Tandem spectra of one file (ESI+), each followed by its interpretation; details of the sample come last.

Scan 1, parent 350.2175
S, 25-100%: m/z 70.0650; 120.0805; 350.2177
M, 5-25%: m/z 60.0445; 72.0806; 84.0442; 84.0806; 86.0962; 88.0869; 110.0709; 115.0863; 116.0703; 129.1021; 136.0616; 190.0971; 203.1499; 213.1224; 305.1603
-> Likely formula C17H27N5O3 ([M+H]+, ion C17H28N5O3+). Class: Carboxylic acids and derivatives. Confidence 0.86. It comes off at 0.5 min.
Possible structures for C17H27N5O3 [M+H]+ (probability): CN(C)C(=N)NCCCC(NC(=O)C(N)Cc1ccccc1)C(=O)O (in silico) 0.11; CN(C)C(=N)NCCCC(N)C(=O)NC(Cc1ccccc1)C(=O)O (in silico) 0.08; not listed 0.81
Peaks: 60.0445 = C2H6NO+; 70.0650 = C4H8N+; 72.0806 = C4H10N+; 84.0442 = C4H6NO+; 84.0806 = C5H10N+; 86.0962 = C5H12N+; 88.0869 = C3H10N3+; 110.0709 = C5H8N3+; 115.0863 = C5H11N2O+; 116.0703 = C5H10NO2+; 120.0805 = C8H10N+; 129.1021 = C6H13N2O+; 136.0616 = C5H6N5+; 190.0971 = C10H12N3O+ (loss of C7H16N2O2); 203.1499 = C8H19N4O2+ (loss of C9H9NO); 213.1224 = C10H17N2O3+ (loss of C7H11N3); 305.1603 = C15H21N4O3+ (loss of C2H7N); 350.2177 = C17H28N5O3+ precursor

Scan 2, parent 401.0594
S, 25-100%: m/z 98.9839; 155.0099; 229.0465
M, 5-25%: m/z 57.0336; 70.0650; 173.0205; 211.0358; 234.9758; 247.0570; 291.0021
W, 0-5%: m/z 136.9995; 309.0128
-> [M+H]+ of C9H22O13P2; best candidate, uncertain: bis(glycerophospho)glycerol, O=P(O)(OCC(O)CO)OCC(O)COP(=O)(O)OCC(O)CO. Class: Organic phosphoric acids and derivatives. Confidence 0.63. It comes off at 0.6 min.
Possible structures for C9H22O13P2 [M+H]+ (probability): bis(glycerophospho)glycerol, O=P(O)(OCC(O)CO)OCC(O)COP(=O)(O)OCC(O)CO 0.63; O=P(O)(OCC(O)CO)OP(=O)(OCC(O)CO)OCC(O)CO 0.08; not listed 0.29
Peaks: 57.0336 = C3H5O+; 98.9839 = H4O4P+; 136.9995 = C3H6O4P+; 155.0099 = C3H8O5P+; 173.0205 = C3H10O6P+; 211.0358 = C6H12O6P+ (loss of C3H11O7P); 229.0465 = C6H14O7P+ (loss of C3H9O6P); 234.9758 = C3H9O8P2+ (loss of C6H14O5); 247.0570 = C6H16O8P+ (loss of C3H7O5P); 291.0021 = C6H13O9P2+ (loss of C3H10O4); 309.0128 = C6H15O10P2+ (loss of C3H8O3)

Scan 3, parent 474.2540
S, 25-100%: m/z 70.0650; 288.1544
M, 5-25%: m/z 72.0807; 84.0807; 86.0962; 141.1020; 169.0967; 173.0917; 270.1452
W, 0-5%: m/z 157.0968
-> Best ion formula, uncertain: C20H36N5O8+. Confidence 0.67. It comes off at 0.7 min.
Possible structures for C20H35N5O8 [M+H]+ (probability): CC(NC(=O)C1CCCN1C(=O)C(CO)NC(=O)C(N)C(C)C)C(=O)NC(C(=O)O)C(C)O (in silico) 0.15; not listed 0.85
Peaks: 70.0650 = C4H8N+; 72.0807 = C4H10N+; 84.0807 = C5H10N+; 86.0962 = C5H12N+; 141.1020 = C7H13N2O+; 157.0968 = C7H13N2O2+; 169.0967 = C8H13N2O2+; 173.0917 = C7H13N2O3+; 288.1544 = C12H22N3O5+ (loss of C8H14N2O3)

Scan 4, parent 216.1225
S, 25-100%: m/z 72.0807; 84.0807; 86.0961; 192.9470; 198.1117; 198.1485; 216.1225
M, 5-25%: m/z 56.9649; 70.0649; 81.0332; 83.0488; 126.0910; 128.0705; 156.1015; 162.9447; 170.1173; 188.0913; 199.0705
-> Likely formula C10H17NO4 ([M+H]+, ion C10H18NO4+). Confidence 0.81. It comes off at 1.5 min.
Peaks: 70.0649 = C4H8N+ (loss of C6H10O4); 72.0807 = C4H10N+ (loss of C6H8O4); 81.0332 = C5H5O+ (loss of C5H13NO3); 83.0488 = C5H7O+ (loss of C5H11NO3); 84.0807 = C5H10N+ (loss of C5H8O4); 86.0961 = C5H12N+ (loss of C5H6O4); 126.0910 = C7H12NO+ (loss of C3H6O3); 128.0705 = C6H10NO2+ (loss of C4H8O2); 156.1015 = C8H14NO2+ (loss of C2H4O2); 170.1173 = C9H16NO2+ (loss of CH2O2); 188.0913 = C8H14NO4+ (loss of C2H4); 198.1117 = C10H16NO3+ (loss of H2O); 216.1225 = C10H18NO4+ precursor

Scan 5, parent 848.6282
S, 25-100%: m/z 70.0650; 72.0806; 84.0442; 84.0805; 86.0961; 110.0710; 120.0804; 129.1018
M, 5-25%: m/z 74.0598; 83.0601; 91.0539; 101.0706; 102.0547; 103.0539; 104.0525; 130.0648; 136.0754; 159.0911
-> Small ions: 159.0911 C10H11N2+, 136.0754 C8H10NO+, 130.0648 C9H8N+, 129.1018 C6H13N2O+, 120.0804 C8H10N+, 110.0710 C5H8N3+, 103.0539 C8H7+, 102.0547 C4H8NO2+, 101.0706 C4H9N2O+, 91.0539 C7H7+, 86.0961 C5H12N+, 84.0805 C5H10N+, 84.0442 C4H6NO+, 83.0601 C4H7N2+, 74.0598 C3H8NO+, 72.0806 C4H10N+, 70.0650 C4H8N+. Commonly read as 136.0754 (tyrosine immonium), 120.0804 (phenylalanine immonium), 110.0710 (histidine immonium), though other structures fit. It comes off at 2.5 min.

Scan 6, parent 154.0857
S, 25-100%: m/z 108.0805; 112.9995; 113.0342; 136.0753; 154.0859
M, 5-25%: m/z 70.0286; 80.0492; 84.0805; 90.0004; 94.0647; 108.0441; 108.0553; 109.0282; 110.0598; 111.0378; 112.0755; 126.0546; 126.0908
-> Composition C8H12NO2+; not identified further. Confidence 0.97. It comes off at 2.9 min.
Peaks: 70.0286 = C3H4NO+ (loss of C5H8O); 80.0492 = C5H6N+ (loss of C3H6O2); 84.0805 = C5H10N+ (loss of C3H2O2); 94.0647 = C6H8N+ (loss of C2H4O2); 108.0441 = C6H6NO+ (loss of C2H6O); 108.0805 = C7H10N+ (loss of CH2O2); 109.0282 = C6H5O2+ (loss of C2H7N); 110.0598 = C6H8NO+ (loss of C2H4O); 112.0755 = C6H10NO+ (loss of C2H2O); 126.0546 = C6H8NO2+ (loss of C2H4); 126.0908 = C7H12NO+ (loss of CO); 136.0753 = C8H10NO+ (loss of H2O); 154.0859 = C8H12NO2+ precursor

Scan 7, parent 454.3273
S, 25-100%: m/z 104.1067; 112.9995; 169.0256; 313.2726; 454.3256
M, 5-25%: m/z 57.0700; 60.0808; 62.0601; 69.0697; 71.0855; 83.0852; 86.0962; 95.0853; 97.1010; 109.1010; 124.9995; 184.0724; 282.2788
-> Likely the lipid LPE O-17:0 (C22H48NO6P, [M+H]+). Confidence 0.72. It comes off at 3.3 min.
Peaks: 57.0700 = C4H9+; 60.0808 = C3H10N+; 62.0601 = C2H8NO+; 69.0697 = C5H9+; 71.0855 = C5H11+; 83.0852 = C6H11+; 86.0962 = C5H12N+; 95.0853 = C7H11+; 97.1010 = C7H13+; 104.1067 = C5H14NO+; 109.1010 = C8H13+; 112.9995 = CH6O4P+; 124.9995 = C2H6O4P+; 169.0256 = C4H10O5P+; 184.0724 = C5H15NO4P+; 282.2788 = C18H36NO+ (loss of C4H13O5P); 313.2726 = C19H37O3+ (loss of C3H12NO3P); 454.3256 = C22H49NO6P+ precursor

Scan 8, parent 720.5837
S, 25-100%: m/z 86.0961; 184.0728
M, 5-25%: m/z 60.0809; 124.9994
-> Small ions: 86.0961 C5H12N+, 60.0809 C3H10N+. It comes off at 3.7 min.

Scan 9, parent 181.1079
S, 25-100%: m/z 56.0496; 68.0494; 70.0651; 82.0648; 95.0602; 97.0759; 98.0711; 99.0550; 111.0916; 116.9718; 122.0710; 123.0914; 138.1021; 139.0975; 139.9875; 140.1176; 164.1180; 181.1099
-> Losses from the precursor: C2H2O to 139.0975, HNCO to 138.1021. Candidate ion formulas, none certain: C8H13N4O+ (score 0.82, explains 78%). If C8H13N4O+: main product ions: 139.0975 C6H11N4+, 138.1021 C7H12N3+, 123.0914 C7H11N2+, 122.0710 C6H8N3+, 111.0916 C6H11N2+, 99.0550 C4H7N2O+, 98.0711 C4H8N3+, 97.0759 C5H9N2+, 95.0602 C5H7N2+, 82.0648 C5H8N+, 70.0651 C4H8N+, 68.0494 C4H6N+, 56.0496 C3H6N+. It comes off at 4.3 min.

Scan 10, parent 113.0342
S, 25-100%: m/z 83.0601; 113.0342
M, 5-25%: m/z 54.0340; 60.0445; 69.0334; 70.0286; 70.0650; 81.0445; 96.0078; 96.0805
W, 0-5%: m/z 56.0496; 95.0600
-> Composition C4H5N2O2+; not identified further. It comes off at 4.5 min.

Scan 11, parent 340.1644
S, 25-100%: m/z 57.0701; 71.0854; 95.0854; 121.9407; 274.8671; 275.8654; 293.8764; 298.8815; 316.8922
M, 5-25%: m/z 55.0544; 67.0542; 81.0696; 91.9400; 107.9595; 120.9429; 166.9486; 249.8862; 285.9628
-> Small ions: 95.0854 C7H11+, 81.0696 C6H9+, 71.0854 C5H11+, 67.0542 C5H7+, 57.0701 C4H9+, 55.0544 C4H7+. It comes off at 5.7 min.

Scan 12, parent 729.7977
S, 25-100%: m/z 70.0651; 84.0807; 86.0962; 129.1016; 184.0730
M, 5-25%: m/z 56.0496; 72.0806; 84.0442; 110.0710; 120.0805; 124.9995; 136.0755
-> Small ions: 136.0755 C8H10NO+, 129.1016 C6H13N2O+, 120.0805 C8H10N+, 110.0710 C5H8N3+, 86.0962 C5H12N+, 84.0807 C5H10N+, 84.0442 C4H6NO+, 72.0806 C4H10N+, 70.0651 C4H8N+, 56.0496 C3H6N+. Commonly read as 120.0805 (phenylalanine immonium), 110.0710 (histidine immonium), 84.0807 (lysine or pipecolate immonium), though other structures fit. It comes off at 5.8 min.

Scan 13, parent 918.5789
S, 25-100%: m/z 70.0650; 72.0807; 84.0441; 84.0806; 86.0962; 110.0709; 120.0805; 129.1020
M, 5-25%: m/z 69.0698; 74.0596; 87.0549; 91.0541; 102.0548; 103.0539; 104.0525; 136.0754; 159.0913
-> Small ions: 159.0913 C10H11N2+, 136.0754 C8H10NO+, 129.1020 C6H13N2O+, 120.0805 C8H10N+, 110.0709 C5H8N3+, 103.0539 C8H7+, 102.0548 C4H8NO2+, 91.0541 C7H7+, 87.0549 C3H7N2O+, 86.0962 C5H12N+, 84.0806 C5H10N+, 84.0441 C4H6NO+, 74.0596 C3H8NO+, 72.0807 C4H10N+, 70.0650 C4H8N+, 69.0698 C5H9+. Commonly read as 136.0754 (tyrosine immonium), 120.0805 (phenylalanine immonium), 110.0709 (histidine immonium), though other structures fit. It comes off at 5.8 min.

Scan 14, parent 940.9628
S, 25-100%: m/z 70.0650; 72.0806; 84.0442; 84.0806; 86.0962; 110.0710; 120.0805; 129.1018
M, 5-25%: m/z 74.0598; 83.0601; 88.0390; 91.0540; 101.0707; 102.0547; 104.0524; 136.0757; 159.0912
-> Small ions: 159.0912 C10H11N2+, 136.0757 C8H10NO+, 129.1018 C6H13N2O+, 120.0805 C8H10N+, 110.0710 C5H8N3+, 102.0547 C4H8NO2+, 101.0707 C4H9N2O+, 91.0540 C7H7+, 88.0390 C3H6NO2+, 86.0962 C5H12N+, 84.0806 C5H10N+, 84.0442 C4H6NO+, 83.0601 C4H7N2+, 74.0598 C3H8NO+, 72.0806 C4H10N+, 70.0650 C4H8N+. Commonly read as 136.0757 (tyrosine immonium), 120.0805 (phenylalanine immonium), 110.0710 (histidine immonium), though other structures fit. It comes off at 5.9 min.

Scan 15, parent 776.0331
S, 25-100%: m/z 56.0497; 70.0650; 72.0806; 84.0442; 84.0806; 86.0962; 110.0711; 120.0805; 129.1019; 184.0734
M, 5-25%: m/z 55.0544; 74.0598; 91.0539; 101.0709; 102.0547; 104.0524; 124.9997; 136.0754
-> Small ions: 136.0754 C8H10NO+, 129.1019 C6H13N2O+, 120.0805 C8H10N+, 110.0711 C5H8N3+, 102.0547 C4H8NO2+, 101.0709 C4H9N2O+, 91.0539 C7H7+, 86.0962 C5H12N+, 84.0806 C5H10N+, 84.0442 C4H6NO+, 74.0598 C3H8NO+, 72.0806 C4H10N+, 70.0650 C4H8N+, 56.0497 C3H6N+, 55.0544 C4H7+. Commonly read as 136.0754 (tyrosine immonium), 120.0805 (phenylalanine immonium), 110.0711 (histidine immonium), though other structures fit. It comes off at 5.9 min.

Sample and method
Organism or sample type: Mus musculus
Acquired on: Q Exactive
Preparation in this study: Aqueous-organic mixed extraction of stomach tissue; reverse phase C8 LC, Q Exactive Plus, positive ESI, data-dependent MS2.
This injection: material: stomach tissue; health: uninfected; time: 89 days; stomach position: left; method: C8 reverse phase, positive ESI, Q Exactive Plus, ddMS2
Study: Mice GIMap Stomach Positive
MassIVE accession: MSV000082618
